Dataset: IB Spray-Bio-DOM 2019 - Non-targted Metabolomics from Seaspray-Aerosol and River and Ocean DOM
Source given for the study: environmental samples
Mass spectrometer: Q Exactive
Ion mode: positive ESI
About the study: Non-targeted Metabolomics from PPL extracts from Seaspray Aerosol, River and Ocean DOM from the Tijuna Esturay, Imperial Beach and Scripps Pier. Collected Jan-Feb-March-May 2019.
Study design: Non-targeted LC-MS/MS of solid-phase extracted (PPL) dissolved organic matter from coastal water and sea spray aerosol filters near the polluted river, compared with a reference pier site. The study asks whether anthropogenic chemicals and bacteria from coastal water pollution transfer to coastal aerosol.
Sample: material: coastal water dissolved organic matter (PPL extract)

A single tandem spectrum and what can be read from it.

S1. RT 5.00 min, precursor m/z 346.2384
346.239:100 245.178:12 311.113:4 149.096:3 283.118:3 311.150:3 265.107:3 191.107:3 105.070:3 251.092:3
Best ion formula, uncertain: C21H32NO3+. This scan alone may not settle the call.
Peak assignments: 105.070 C8H9+ | 149.096 C10H13O+ (loss of C11H19NO2) | 191.107 C12H15O2+ (loss of C9H17NO) | 245.178 C16H23NO+• | 346.239 C21H32NO3+ (precursor)
